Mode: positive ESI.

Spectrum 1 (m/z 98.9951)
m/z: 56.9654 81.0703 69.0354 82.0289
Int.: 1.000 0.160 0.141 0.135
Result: Likely inorganic or metal-containing ion. A better scan would help confirm this. Estimated probability 0.70. tR 5.7 min.

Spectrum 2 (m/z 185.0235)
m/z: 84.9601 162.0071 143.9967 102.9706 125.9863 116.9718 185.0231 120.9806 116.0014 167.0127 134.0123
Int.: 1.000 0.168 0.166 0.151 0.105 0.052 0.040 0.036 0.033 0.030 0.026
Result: Probably not a sample metabolite as such: calcium adduct ion, CaC5H9N2O3+. Estimated probability 0.93. tR 5.8 min.

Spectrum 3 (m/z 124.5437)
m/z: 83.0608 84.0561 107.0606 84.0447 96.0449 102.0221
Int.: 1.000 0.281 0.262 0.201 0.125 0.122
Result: No formula scored well. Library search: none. tR 5.8 min.

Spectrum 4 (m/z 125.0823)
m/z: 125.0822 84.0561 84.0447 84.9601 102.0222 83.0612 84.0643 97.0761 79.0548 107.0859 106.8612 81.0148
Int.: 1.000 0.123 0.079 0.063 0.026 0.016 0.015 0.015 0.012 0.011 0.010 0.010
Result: By mass alone: 97.0761 C5H9N2+, 84.0447 C4H6NO+, 83.0612 C4H7N2+, 79.0548 C6H7+. No formula scored well. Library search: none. tR 5.8 min.

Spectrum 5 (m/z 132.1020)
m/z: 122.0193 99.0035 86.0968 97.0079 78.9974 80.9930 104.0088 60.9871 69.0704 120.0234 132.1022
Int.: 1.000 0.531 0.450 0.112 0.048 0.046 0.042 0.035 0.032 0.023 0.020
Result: The ion is C6H14NO2+. Some main peaks are unassigned, so the spectrum may be mixed. tR 5.8 min.

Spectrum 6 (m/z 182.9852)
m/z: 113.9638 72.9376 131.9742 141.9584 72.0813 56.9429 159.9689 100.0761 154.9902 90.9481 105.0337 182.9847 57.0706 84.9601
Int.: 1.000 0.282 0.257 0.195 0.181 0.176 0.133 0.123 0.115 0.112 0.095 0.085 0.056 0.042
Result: Likely inorganic or metal-containing ion. Estimated probability 0.80. tR 5.7 min.

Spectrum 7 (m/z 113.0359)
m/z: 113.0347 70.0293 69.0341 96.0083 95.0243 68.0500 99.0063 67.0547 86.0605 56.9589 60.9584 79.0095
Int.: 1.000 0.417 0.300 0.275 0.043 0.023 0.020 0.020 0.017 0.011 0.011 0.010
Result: Tentatively Uracil, O=c1cc[nH]c(=O)[nH]1 (C4H4N2O2, [M+H]+). Estimated probability 0.52. tR 5.7 min.
Candidates for C4H4N2O2 [M+H]+, with the chance of each: Uracil, O=c1cc[nH]c(=O)[nH]1 0.52; other 0.48
Peak assignments: 70.0293 C3H4NO+ loss of HNCO; 95.0243 C4H3N2O+ loss of H2O; 96.0083 C4H2NO2+ loss of NH3; 113.0347 precursor

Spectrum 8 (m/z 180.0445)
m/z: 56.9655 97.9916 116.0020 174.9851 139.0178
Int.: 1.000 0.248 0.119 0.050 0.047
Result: Probably not a sample metabolite as such: calcium adduct ion, CaC6H10N3O+. Estimated probability 0.90. tR 5.8 min.

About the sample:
Acquired on: Q Exactive Plus
Preparation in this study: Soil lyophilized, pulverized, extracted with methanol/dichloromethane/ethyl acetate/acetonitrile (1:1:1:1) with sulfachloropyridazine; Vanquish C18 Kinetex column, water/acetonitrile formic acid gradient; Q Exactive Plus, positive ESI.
Sample: setting: city: Blue Springs; extract: methanol/dichloromethane/ethyl acetate/acetonitrile 1:1:1:1; method: C18 reverse phase, positive mode, Q Exactive Plus; material: backyard soil; state: MO
Project: Universtiy of Oklahoma USA soils 2019
